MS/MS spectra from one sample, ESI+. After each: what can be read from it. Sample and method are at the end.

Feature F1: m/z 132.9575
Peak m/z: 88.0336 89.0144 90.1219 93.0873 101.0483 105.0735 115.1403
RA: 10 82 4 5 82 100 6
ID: Reads as inorganic or metal-containing ion. A better scan would help confirm this. Retention time: 10.5 min.

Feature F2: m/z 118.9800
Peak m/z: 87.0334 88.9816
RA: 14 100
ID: Reads as inorganic or metal-containing ion. A better scan would help confirm this. Retention time: 10.5 min.

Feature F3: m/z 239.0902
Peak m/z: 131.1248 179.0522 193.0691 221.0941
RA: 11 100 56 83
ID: Ion formula probably C12H15O5+. A better scan would help confirm this. Some main peaks are unassigned, so the spectrum may be mixed. Retention time: 10.5 min.

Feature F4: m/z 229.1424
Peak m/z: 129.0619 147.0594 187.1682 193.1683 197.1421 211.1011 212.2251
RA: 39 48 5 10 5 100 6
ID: Composition C12H21O4+; not identified further. A better scan would help confirm this. Some main peaks are unassigned, so the spectrum may be mixed. Retention time: 10.5 min.

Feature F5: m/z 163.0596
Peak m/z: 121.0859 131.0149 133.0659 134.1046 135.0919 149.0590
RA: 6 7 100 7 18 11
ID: Ion formula probably C6H11O5+. A better scan would help confirm this. Some main peaks are unassigned, so the spectrum may be mixed. Retention time: 10.5 min.

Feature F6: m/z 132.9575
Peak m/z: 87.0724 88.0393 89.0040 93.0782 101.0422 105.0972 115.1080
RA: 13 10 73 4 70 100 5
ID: Reads as inorganic or metal-containing ion. A better scan would help confirm this. Retention time: 10.5 min.

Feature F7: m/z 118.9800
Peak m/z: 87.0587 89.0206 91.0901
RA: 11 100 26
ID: Reads as inorganic or metal-containing ion. A better scan would help confirm this. Retention time: 10.5 min.

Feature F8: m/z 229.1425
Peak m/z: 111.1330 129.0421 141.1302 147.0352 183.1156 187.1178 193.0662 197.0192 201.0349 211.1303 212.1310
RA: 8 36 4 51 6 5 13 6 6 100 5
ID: Ion formula probably C12H21O4+. A better scan would help confirm this. Retention time: 10.5 min.

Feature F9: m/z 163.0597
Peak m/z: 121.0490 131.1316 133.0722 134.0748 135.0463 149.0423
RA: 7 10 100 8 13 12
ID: Ion formula probably C6H11O5+. A better scan would help confirm this. Some main peaks are unassigned, so the spectrum may be mixed. Retention time: 10.5 min.

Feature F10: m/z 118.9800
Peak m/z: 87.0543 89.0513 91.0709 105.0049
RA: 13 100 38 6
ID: Reads as inorganic or metal-containing ion. A better scan would help confirm this. Retention time: 10.5 min.

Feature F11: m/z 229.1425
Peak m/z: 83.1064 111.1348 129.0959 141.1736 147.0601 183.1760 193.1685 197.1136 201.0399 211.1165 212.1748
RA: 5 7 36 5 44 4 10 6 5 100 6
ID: Composition C12H21O4+; not identified further. A better scan would help confirm this. Some main peaks are unassigned, so the spectrum may be mixed. Retention time: 10.5 min.

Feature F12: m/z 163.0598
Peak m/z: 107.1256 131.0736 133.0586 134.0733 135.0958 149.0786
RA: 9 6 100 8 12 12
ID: Ion formula probably C6H11O5+. A better scan would help confirm this. Some main peaks are unassigned, so the spectrum may be mixed. Retention time: 10.5 min.

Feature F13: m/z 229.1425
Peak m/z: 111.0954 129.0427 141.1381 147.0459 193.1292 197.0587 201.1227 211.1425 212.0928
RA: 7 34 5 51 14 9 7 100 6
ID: Ion formula probably C12H21O4+. A better scan would help confirm this. Some main peaks are unassigned, so the spectrum may be mixed. Retention time: 10.5 min.

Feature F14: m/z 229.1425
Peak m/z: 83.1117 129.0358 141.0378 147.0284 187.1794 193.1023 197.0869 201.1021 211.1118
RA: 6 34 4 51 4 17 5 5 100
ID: Ion formula probably C12H21O4+. A better scan would help confirm this. Some main peaks are unassigned, so the spectrum may be mixed. Retention time: 10.6 min.

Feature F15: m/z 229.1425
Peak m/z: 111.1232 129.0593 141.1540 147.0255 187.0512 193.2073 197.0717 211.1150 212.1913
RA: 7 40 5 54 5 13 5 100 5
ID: Ion formula probably C12H21O4+. A better scan would help confirm this. Some main peaks are unassigned, so the spectrum may be mixed. Retention time: 10.6 min.

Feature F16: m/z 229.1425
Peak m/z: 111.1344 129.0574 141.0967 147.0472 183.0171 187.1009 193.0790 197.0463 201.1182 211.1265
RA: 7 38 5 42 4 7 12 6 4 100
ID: Ion formula probably C12H21O4+. A better scan would help confirm this. Some main peaks are unassigned, so the spectrum may be mixed. Retention time: 10.6 min.

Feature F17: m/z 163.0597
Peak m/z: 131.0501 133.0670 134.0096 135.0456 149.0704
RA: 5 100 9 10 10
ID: Ion formula probably C6H11O5+. A better scan would help confirm this. Some main peaks are unassigned, so the spectrum may be mixed. Retention time: 10.6 min.

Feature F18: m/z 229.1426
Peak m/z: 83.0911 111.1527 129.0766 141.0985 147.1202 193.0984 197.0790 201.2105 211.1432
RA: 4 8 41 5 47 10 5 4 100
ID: Ion formula probably C12H21O4+. A better scan would help confirm this. Some main peaks are unassigned, so the spectrum may be mixed. Retention time: 10.6 min.

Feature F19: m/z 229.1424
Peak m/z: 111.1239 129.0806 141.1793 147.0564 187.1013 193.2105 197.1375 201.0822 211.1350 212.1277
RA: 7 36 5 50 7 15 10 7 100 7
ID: Ion formula probably C12H21O4+. A better scan would help confirm this. Some main peaks are unassigned, so the spectrum may be mixed. Retention time: 10.6 min.

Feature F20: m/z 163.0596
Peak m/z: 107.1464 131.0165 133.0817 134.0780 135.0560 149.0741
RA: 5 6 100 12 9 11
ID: Ion formula probably C6H11O5+. A better scan would help confirm this. Some main peaks are unassigned, so the spectrum may be mixed. Retention time: 10.6 min.

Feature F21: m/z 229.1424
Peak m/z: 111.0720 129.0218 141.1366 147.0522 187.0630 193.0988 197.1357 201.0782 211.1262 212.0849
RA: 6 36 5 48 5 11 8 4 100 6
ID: Ion formula probably C12H21O4+. A better scan would help confirm this. Some main peaks are unassigned, so the spectrum may be mixed. Retention time: 10.6 min.

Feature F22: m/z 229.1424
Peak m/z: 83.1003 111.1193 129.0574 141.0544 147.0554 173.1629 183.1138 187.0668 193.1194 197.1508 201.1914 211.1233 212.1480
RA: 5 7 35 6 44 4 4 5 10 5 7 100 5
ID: Composition C12H21O4+; not identified further. A better scan would help confirm this. Some main peaks are unassigned, so the spectrum may be mixed. Retention time: 10.6 min.

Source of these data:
Species: Homo sapiens
Acquired on: LTQ Orbitrap Velos (Thermo Scientific)
Preparation in this study: Plasma extraction, reverse phase LC-MS on LTQ Orbitrap Velos, positive electrospray ionization, two analytical batches with pooled QC injections.
Sample metadata: material: maternal plasma
Dataset: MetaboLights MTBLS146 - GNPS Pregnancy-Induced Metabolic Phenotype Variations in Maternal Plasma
